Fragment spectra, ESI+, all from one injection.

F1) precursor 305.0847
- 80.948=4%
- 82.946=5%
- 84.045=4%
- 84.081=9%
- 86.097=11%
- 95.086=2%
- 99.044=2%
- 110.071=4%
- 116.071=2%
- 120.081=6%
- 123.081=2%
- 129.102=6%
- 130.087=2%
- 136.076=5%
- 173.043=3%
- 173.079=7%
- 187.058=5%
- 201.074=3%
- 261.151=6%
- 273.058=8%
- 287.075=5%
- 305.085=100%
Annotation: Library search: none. Formula: undetermined. Precursor loses H2O to 287.075, CH4O to 273.058, C5H8O4 to 173.043. Low-mass fragments fit 130.087 C6H12NO2+, 116.071 C5H10NO2+, 110.071 C5H8N3+, 99.044 C5H7O2+, 95.086 C7H11+, 86.097 C5H12N+, 84.081 C5H10N+, 84.045 C4H6NO+. RT 39 s.

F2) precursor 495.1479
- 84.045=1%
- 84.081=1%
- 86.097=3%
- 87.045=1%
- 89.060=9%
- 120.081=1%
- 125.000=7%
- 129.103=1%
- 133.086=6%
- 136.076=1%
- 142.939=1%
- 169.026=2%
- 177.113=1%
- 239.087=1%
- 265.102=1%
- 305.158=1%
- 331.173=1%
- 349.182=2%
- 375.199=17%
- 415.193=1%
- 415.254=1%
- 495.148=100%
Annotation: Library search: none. Formula: undetermined. Low-mass fragments fit 136.076 C8H10NO+, 120.081 C8H10N+, 89.060 C4H9O2+, 86.097 C5H12N+, 84.081 C5H10N+, 84.045 C4H6NO+. RT 187 s.

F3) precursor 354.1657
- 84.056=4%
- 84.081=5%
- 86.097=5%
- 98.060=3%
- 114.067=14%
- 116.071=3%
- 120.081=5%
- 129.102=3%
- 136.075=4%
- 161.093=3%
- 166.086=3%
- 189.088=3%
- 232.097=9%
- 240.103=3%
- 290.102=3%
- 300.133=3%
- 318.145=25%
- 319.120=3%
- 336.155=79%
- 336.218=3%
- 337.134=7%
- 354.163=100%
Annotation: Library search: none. Formula: undetermined. Precursor loses H2O to 336.155, 2 H2O to 318.145. Low-mass fragments fit 120.081 C8H10N+, 114.067 C4H8N3O+, 86.097 C5H12N+, 84.081 C5H10N+, 84.056 C3H6N3+. RT 169 s.

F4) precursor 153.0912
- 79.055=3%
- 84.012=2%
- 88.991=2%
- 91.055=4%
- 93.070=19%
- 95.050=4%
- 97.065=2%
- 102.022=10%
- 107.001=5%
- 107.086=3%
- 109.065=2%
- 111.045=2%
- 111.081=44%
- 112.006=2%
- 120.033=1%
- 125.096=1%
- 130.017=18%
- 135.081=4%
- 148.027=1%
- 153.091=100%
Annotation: Ion formula probably C9H13O2+. This spectrum alone may not be enough to confirm it. (p = 0.84). RT 45 s.
Annotated peaks: 153.091 = C9H13O2+ precursor | 111.081 = C7H11O+ (C2H2O lost) | 111.045 = C6H7O2+ (C3H6 lost) | 109.065 = C7H9O+ (C2H4O lost) | 107.086 = C8H11+ (CH2O2 lost) | 97.065 = C6H9O+ (C3H4O lost) | 95.050 = C6H7O+ (C3H6O lost) | 93.070 = C7H9+ (C2H4O2 lost) | 91.055 = C7H7+ (C2H6O2 lost) | 79.055 = C6H7+ (C3H6O2 lost)

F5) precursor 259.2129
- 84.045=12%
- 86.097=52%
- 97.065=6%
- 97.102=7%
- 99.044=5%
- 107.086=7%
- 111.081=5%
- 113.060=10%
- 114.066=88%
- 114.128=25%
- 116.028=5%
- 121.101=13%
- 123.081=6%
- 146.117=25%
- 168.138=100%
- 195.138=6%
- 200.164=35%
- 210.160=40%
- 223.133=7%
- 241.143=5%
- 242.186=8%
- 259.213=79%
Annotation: Likely formula C12H26N4O2 ([M+H]+, ion C12H27N4O2+). Likely class: Carboxylic acids and derivatives. (p = 0.80). RT 306 s.
Annotated peaks: 259.213 = C12H27N4O2+ precursor | 242.186 = C12H24N3O2+ (NH3 lost) | 210.160 = C11H20N3O+ (CH7NO lost) | 200.164 = C11H22NO2+ (CH5N3 lost) | 168.138 = C10H18NO+ (C2H9N3O lost) | 146.117 = C7H16NO2+ | 114.128 = C7H16N+ | 114.066 = C4H8N3O+ | 113.060 = C6H9O2+ | 111.081 = C7H11O+ | 107.086 = C8H11+ | 99.044 = C5H7O2+ | 97.102 = C7H13+ | 97.065 = C6H9O+ | 86.097 = C5H12N+ | 84.045 = C4H6NO+

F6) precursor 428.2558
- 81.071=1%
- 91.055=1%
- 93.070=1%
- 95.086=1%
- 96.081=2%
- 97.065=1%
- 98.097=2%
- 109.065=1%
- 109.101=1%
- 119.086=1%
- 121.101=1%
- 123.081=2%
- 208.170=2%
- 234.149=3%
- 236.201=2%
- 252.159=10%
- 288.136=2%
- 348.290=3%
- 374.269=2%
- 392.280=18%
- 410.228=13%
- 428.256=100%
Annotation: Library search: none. Formula: undetermined. Precursor loses HCl to 392.280, HPO3 to 348.290. Low-mass fragments fit 119.086 C9H11+, 109.101 C8H13+, 109.065 C7H9O+, 98.097 C6H12N+, 97.065 C6H9O+, 96.081 C6H10N+, 95.086 C7H11+, 93.070 C7H9+, 91.055 C7H7+, 81.071 C6H9+. RT 415 s.

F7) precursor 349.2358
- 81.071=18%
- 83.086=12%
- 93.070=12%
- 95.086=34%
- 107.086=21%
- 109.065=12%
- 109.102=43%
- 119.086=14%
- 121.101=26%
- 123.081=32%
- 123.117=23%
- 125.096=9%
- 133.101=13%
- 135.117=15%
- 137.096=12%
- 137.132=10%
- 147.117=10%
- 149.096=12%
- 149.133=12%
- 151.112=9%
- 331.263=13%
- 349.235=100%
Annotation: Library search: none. Formula: undetermined. Low-mass fragments fit 151.112 C10H15O+, 149.133 C11H17+, 147.117 C11H15+, 137.132 C10H17+, 125.096 C8H13O+, 123.117 C9H15+, 119.086 C9H11+, 109.102 C8H13+, 109.065 C7H9O+, 107.086 C8H11+, 95.086 C7H11+, 93.070 C7H9+, 83.086 C6H11+, 81.071 C6H9+. RT 633 s.

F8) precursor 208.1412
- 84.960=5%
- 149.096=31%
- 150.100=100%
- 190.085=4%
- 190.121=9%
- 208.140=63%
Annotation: Composition C13H19O2+; not identified further. What was isolated is the M+1 isotope of that ion. RT 138 s.

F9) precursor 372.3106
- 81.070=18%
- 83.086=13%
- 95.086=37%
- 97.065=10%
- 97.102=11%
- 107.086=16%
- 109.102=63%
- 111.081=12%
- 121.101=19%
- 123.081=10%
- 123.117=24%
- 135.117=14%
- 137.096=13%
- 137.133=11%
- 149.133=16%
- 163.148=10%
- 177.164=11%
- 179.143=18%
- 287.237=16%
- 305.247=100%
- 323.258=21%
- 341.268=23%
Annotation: Likely formula C21H38O4 ([M+NH4]+, ion C21H42NO4+). (p = 0.97). RT 651 s.
Annotated peaks: 323.258 = C20H35O3+ (CH7NO lost) | 287.237 = C20H31O+ (CH11NO3 lost) | 179.143 = C12H19O+ | 177.164 = C13H21+ | 163.148 = C12H19+ | 149.133 = C11H17+ | 137.133 = C10H17+ | 123.117 = C9H15+ | 111.081 = C7H11O+ | 109.102 = C8H13+ | 107.086 = C8H11+ | 97.102 = C7H13+ | 97.065 = C6H9O+ | 95.086 = C7H11+ | 83.086 = C6H11+ | 81.070 = C6H9+

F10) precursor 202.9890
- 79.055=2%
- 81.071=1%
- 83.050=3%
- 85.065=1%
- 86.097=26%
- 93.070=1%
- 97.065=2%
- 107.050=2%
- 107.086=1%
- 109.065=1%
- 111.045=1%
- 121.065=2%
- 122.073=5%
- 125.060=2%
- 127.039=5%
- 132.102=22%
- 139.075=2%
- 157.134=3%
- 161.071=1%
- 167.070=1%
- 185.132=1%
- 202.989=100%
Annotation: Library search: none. Formula: undetermined. RT 111 s.

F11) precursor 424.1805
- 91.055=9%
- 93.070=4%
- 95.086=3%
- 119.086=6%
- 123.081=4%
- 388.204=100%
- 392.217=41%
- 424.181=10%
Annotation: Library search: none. Formula: undetermined. Precursor loses HCl to 388.204. Low-mass fragments fit 119.086 C9H11+, 91.055 C7H7+. RT 499 s.

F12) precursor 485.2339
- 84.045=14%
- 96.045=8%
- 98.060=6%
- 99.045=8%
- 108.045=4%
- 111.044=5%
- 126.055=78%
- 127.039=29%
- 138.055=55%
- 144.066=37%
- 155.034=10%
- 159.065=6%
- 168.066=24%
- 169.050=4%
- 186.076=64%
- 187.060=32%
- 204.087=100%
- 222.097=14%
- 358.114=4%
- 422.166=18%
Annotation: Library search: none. Candidate ion formulas, none certain: C19H37N2O12+, score 0.53. Under C19H37N2O12+: fragments: 422.166 C17H28NO11+, 222.097 C8H16NO6+, 204.087 C8H14NO5+, 187.060 C8H11O5+, 186.076 C8H12NO4+, 169.050 C8H9O4+, 168.066 C8H10NO3+, 159.065 C7H11O4+, 155.034 C7H7O4+, 144.066 C6H10NO3+, 138.055 C7H8NO2+, 127.039 C6H7O3+, 126.055 C6H8NO2+, 111.044 C6H7O2+, 99.045 C5H7O2+, 98.060 C5H8NO+, 96.045 C5H6NO+, 84.045 C4H6NO+. RT 122 s.

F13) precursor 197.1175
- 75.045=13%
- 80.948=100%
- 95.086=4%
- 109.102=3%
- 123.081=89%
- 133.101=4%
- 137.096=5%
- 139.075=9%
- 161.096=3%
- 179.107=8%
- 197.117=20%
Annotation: Composition C11H17O3+; not identified further. (p = 0.98). RT 46 s.
Annotated peaks: 197.117 = C11H17O3+ precursor | 179.107 = C11H15O2+ (H2O lost) | 139.075 = C8H11O2+ (C3H6O lost) | 75.045 = C3H7O2+

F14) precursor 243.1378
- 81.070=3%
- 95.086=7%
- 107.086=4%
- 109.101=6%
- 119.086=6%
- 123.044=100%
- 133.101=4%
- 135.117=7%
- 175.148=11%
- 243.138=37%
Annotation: Likely formula C16H18O2 ([M+H]+, ion C16H19O2+). (p = 0.85). RT 603 s.
Annotated peaks: 243.138 = C16H19O2+ precursor | 123.044 = C7H7O2+ | 119.086 = C9H11+ | 109.101 = C8H13+ | 95.086 = C7H11+

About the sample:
Source given for the study: environmental samples
MS platform: Q Exactive
Sample: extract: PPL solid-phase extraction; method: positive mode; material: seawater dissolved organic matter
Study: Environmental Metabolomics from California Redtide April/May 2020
Keywords: DOM, Environmental Metabolomics, Red Tide, Bloom
